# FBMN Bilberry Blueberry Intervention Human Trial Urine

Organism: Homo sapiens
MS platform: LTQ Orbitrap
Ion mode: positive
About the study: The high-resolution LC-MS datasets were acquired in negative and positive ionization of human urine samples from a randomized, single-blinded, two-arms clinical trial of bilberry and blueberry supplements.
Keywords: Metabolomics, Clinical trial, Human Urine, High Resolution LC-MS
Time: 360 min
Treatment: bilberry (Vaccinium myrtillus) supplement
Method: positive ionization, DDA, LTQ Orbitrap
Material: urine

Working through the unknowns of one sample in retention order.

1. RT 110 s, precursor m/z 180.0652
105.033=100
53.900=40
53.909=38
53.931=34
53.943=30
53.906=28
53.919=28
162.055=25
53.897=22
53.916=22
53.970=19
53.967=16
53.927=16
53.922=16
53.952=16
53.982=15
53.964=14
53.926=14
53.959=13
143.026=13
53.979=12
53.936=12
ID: Composition C9H10NO3+; not identified further. A better scan would help confirm this. Much of the strong signal is not assigned to this ion.

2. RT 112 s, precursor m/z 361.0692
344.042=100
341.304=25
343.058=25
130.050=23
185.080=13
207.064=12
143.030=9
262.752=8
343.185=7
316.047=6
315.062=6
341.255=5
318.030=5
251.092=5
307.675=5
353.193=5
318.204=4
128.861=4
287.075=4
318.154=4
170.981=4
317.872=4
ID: Tentative composition C16H14ClN4O4+.
Fragment ions: m/z 130.050 C5H8NO3+; m/z 251.092 C14H11N4O+; m/z 316.047 C15H11ClN3O3+ (loss of CH3NO); m/z 343.058 C16H12ClN4O3+ (loss of H2O); m/z 344.042 C16H11ClN3O4+ (loss of NH3)

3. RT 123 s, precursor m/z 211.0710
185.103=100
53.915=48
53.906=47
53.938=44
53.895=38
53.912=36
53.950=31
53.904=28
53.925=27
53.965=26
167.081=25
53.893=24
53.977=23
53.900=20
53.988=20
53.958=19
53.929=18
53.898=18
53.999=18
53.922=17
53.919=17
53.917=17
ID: Tentative composition C9H11N2O4+. Much of the strong signal is not assigned to this ion.

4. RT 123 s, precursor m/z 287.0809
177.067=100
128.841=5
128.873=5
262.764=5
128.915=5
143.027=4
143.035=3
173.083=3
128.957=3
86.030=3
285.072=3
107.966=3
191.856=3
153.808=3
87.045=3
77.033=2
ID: Likely formula C9H20O6P2 ([M+H]+, ion C9H21O6P2+). A better scan would help confirm this.
Fragment ions: m/z 177.067 C7H14O3P+
Possible structures for C9H20O6P2 [M+H]+ (probability): CCC1(COP(C)(=O)OC)COP(C)(=O)OC1 (0.24); not listed (0.76)

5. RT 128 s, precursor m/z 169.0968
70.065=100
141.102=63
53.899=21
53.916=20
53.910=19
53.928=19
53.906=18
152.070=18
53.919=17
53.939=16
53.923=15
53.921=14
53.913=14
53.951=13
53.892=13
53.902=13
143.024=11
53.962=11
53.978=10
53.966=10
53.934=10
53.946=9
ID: Likely formula C8H12N2O2 ([M+H]+, ion C8H13N2O2+). Much of the strong signal is not assigned to this ion.

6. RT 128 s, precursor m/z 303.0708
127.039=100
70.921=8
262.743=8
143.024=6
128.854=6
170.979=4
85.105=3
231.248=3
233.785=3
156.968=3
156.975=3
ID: Tentative composition C12H15O9+. This ion alone may not settle the call.
Fragment ions: m/z 127.039 C6H7O3+

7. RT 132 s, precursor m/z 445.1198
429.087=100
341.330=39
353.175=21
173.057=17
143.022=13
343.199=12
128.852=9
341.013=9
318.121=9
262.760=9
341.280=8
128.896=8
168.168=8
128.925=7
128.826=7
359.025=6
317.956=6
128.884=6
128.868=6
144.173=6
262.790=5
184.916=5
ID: Reads as siloxane background ion. A better scan would help confirm this.

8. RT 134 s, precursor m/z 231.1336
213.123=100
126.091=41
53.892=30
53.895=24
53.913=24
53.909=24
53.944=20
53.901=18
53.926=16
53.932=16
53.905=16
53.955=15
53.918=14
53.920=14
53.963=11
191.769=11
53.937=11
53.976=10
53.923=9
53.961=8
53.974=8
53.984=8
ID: Tentatively N,N'-Diacetyl-lysine, CC(=O)NCCCCC(NC(C)=O)C(=O)O or a related isomer (C10H18N2O4, [M+H]+). Much of the strong signal is not assigned to this ion.
